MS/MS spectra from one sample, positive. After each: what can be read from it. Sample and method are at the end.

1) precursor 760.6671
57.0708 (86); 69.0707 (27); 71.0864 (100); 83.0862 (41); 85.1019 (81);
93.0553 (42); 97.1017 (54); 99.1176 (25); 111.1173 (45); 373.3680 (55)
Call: By mass alone: 111.1173 C8H15+, 97.1017 C7H13+, 93.0553 C3H9O3+, 85.1019 C6H13+, 71.0864 C5H11+. tR 22.1 min.

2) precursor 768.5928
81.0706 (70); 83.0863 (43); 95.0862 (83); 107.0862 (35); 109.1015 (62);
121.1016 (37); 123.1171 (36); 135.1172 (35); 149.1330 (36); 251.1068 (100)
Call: Ion C51H78NO4+, likely [M+NH4]+ of C51H74O4; structure open. Estimated probability 0.75. tR 22.1 min.

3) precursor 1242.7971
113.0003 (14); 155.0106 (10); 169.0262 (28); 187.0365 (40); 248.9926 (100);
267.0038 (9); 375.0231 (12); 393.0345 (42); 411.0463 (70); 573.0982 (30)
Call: No annotation. tR 22.2 min.

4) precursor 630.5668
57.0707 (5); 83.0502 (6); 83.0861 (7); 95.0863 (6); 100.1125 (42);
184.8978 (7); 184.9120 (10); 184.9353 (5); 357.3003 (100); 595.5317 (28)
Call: Assigned ions: 595.5317 C37H71O5+, 95.0863 C7H11+, 83.0861 C6H11+, 83.0502 C5H7O+. The ion is C37H76NO6+. tR 22.2 min.

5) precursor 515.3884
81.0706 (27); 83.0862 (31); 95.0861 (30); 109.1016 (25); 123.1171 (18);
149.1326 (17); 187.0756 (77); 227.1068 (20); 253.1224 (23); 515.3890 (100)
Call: By mass alone: 123.1171 C9H15+, 109.1016 C8H13+, 95.0861 C7H11+, 83.0862 C6H11+, 81.0706 C6H9+. tR 22.2 min.

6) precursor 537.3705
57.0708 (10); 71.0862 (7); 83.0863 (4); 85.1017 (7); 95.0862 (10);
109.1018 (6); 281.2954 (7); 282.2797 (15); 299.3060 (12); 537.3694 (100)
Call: By mass alone: 109.1018 C8H13+, 95.0862 C7H11+, 85.1017 C6H13+, 83.0863 C6H11+, 71.0862 C5H11+. tR 22.3 min.

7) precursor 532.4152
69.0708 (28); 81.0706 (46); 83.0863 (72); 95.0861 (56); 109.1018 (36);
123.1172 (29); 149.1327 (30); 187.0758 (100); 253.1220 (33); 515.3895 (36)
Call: Candidate ion formulas, none certain: C36H54NO2+ (70% of fragment height). Under C36H54NO2+: fragments: 515.3895 C36H51O2+, 187.0758 C12H11O2+, 109.1018 C8H13+, 95.0861 C7H11+, 83.0863 C6H11+, 81.0706 C6H9+. Mass differences fit NH3 to 515.3895. tR 22.3 min.

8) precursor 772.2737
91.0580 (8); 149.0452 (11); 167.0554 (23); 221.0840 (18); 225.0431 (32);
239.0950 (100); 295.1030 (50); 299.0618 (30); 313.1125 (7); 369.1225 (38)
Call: Likely siloxane background ion. Estimated probability 0.95. tR 22.3 min.

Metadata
Source: Halapricum desulfurican
Instrument: Q Exactive
Sample metadata: strain: HSR12-1; material: archaeal cells, intact polar lipids
Project: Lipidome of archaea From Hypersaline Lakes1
